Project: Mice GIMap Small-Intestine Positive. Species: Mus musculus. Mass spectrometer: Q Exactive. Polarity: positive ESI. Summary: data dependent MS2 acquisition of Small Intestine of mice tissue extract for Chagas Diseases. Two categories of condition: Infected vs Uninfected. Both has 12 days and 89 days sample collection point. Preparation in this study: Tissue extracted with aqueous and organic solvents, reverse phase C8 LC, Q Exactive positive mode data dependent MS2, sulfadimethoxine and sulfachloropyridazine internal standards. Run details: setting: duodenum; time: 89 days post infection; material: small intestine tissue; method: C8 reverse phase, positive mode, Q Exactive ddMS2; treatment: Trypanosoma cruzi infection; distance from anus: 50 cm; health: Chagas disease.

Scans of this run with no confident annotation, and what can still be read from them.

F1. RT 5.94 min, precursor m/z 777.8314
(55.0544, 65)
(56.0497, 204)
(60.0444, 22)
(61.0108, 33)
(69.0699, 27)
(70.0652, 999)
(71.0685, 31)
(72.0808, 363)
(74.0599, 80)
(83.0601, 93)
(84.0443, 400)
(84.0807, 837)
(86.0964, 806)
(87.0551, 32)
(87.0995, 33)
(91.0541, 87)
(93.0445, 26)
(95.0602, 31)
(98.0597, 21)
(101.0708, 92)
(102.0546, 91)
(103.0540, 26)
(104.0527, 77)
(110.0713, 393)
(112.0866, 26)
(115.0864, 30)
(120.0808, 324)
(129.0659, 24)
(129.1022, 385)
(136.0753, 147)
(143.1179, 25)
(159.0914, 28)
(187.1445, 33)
By mass alone: 136.0753 C8H10NO+, 129.1022 C6H13N2O+, 120.0808 C8H10N+, 110.0713 C5H8N3+, 102.0546 C4H8NO2+, 101.0708 C4H9N2O+, 91.0541 C7H7+, 86.0964 C5H12N+, 84.0807 C5H10N+, 84.0443 C4H6NO+, 83.0601 C4H7N2+, 74.0599 C3H8NO+, 72.0808 C4H10N+, 70.0652 C4H8N+, 56.0497 C3H6N+, 55.0544 C4H7+. Possible markers: 120.0808 (phenylalanine immonium), 110.0713 (histidine immonium), 86.0964 (leucine or isoleucine immonium).

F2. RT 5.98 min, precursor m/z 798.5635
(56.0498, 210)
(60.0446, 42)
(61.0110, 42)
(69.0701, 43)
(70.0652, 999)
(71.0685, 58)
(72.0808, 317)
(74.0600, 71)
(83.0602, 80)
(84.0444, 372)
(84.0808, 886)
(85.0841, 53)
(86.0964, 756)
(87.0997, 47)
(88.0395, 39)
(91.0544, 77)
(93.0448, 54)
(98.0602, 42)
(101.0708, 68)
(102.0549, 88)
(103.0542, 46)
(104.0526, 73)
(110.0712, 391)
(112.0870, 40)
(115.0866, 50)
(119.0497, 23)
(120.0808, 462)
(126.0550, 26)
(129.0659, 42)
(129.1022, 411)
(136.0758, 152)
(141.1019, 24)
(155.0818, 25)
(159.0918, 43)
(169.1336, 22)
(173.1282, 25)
By mass alone: 136.0758 C8H10NO+, 129.1022 C6H13N2O+, 120.0808 C8H10N+, 110.0712 C5H8N3+, 102.0549 C4H8NO2+, 101.0708 C4H9N2O+, 93.0448 C5H5N2+, 91.0544 C7H7+, 86.0964 C5H12N+, 84.0808 C5H10N+, 84.0444 C4H6NO+, 83.0602 C4H7N2+, 74.0600 C3H8NO+, 72.0808 C4H10N+, 70.0652 C4H8N+, 56.0498 C3H6N+. Possible markers: 136.0758 (tyrosine immonium), 120.0808 (phenylalanine immonium), 110.0712 (histidine immonium).

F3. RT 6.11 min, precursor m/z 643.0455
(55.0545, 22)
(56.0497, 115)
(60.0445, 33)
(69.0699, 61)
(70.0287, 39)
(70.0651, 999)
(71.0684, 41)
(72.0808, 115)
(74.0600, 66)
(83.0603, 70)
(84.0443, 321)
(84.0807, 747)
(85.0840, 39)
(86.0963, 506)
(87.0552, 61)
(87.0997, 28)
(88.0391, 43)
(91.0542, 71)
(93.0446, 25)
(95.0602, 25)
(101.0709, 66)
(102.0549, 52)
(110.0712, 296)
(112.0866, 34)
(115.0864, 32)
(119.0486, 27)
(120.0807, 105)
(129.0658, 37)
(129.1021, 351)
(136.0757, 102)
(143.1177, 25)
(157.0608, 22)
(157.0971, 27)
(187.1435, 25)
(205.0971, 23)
By mass alone: 136.0757 C8H10NO+, 129.1021 C6H13N2O+, 120.0807 C8H10N+, 110.0712 C5H8N3+, 102.0549 C4H8NO2+, 101.0709 C4H9N2O+, 91.0542 C7H7+, 87.0552 C3H7N2O+, 86.0963 C5H12N+, 84.0807 C5H10N+, 84.0443 C4H6NO+, 83.0603 C4H7N2+, 74.0600 C3H8NO+, 72.0808 C4H10N+, 70.0651 C4H8N+, 69.0699 C5H9+, 56.0497 C3H6N+. Possible markers: 110.0712 (histidine immonium), 86.0963 (leucine or isoleucine immonium), 84.0807 (lysine or pipecolate immonium).

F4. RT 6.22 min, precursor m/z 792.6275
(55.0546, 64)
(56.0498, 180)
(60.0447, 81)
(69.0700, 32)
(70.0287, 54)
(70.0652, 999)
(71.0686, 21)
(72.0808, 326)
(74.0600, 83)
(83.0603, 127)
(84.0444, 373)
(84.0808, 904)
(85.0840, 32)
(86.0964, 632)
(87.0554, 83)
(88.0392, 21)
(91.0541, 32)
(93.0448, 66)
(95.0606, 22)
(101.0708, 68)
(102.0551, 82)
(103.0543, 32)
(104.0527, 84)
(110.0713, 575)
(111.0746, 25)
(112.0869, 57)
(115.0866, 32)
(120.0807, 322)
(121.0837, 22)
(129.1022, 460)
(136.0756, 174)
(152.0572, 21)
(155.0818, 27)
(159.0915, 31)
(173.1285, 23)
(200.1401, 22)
By mass alone: 136.0756 C8H10NO+, 129.1022 C6H13N2O+, 120.0807 C8H10N+, 112.0869 C5H10N3+, 110.0713 C5H8N3+, 102.0551 C4H8NO2+, 101.0708 C4H9N2O+, 93.0448 C5H5N2+, 87.0554 C3H7N2O+, 86.0964 C5H12N+, 84.0808 C5H10N+, 84.0444 C4H6NO+, 83.0603 C4H7N2+, 74.0600 C3H8NO+, 72.0808 C4H10N+, 70.0652 C4H8N+, 70.0287 C3H4NO+, 60.0447 C2H6NO+, 56.0498 C3H6N+, 55.0546 C4H7+. Possible markers: 136.0756 (tyrosine immonium), 120.0807 (phenylalanine immonium), 110.0713 (histidine immonium).

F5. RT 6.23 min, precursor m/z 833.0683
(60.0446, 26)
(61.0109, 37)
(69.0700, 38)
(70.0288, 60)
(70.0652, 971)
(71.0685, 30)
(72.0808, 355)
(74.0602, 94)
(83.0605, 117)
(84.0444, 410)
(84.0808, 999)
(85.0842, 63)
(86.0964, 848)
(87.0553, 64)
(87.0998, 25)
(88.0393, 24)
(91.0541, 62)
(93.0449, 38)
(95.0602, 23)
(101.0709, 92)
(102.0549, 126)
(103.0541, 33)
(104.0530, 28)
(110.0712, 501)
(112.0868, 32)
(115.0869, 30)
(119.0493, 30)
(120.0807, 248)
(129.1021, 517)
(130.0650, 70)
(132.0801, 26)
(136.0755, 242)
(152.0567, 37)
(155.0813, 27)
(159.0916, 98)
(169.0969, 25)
By mass alone: 159.0916 C10H11N2+, 136.0755 C8H10NO+, 130.0650 C9H8N+, 129.1021 C6H13N2O+, 120.0807 C8H10N+, 110.0712 C5H8N3+, 102.0549 C4H8NO2+, 101.0709 C4H9N2O+, 91.0541 C7H7+, 87.0553 C3H7N2O+, 86.0964 C5H12N+, 84.0808 C5H10N+, 84.0444 C4H6NO+, 83.0605 C4H7N2+, 74.0602 C3H8NO+, 72.0808 C4H10N+, 70.0652 C4H8N+, 70.0288 C3H4NO+. Possible markers: 136.0755 (tyrosine immonium), 120.0807 (phenylalanine immonium), 110.0712 (histidine immonium).

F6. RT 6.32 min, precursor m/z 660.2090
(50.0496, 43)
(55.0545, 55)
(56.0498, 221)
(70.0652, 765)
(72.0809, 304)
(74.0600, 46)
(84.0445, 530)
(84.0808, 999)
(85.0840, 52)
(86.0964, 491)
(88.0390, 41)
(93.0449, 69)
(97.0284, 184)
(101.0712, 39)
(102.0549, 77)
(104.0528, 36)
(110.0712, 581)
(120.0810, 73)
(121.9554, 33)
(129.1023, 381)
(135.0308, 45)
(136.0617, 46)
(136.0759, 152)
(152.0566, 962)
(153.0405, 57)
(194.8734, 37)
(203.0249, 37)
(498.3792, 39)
By mass alone: 136.0759 C8H10NO+, 129.1023 C6H13N2O+, 120.0810 C8H10N+, 110.0712 C5H8N3+, 102.0549 C4H8NO2+, 97.0284 C5H5O2+, 93.0449 C5H5N2+, 86.0964 C5H12N+, 84.0808 C5H10N+, 84.0445 C4H6NO+, 72.0809 C4H10N+, 70.0652 C4H8N+, 56.0498 C3H6N+, 55.0545 C4H7+. Possible markers: 136.0759 (tyrosine immonium), 110.0712 (histidine immonium), 86.0964 (leucine or isoleucine immonium).

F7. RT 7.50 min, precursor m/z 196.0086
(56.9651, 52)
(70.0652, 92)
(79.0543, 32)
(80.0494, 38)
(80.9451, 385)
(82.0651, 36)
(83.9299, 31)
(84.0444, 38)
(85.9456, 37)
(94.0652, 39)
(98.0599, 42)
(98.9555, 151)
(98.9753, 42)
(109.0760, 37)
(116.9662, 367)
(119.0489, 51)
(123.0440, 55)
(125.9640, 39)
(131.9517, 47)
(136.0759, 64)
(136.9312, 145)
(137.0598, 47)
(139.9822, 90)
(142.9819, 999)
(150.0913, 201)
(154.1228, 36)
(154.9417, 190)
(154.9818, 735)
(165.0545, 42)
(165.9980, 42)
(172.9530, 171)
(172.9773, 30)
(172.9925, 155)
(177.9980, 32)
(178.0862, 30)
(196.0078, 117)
Reads as inorganic or metal-containing ion. Confidence 0.80.
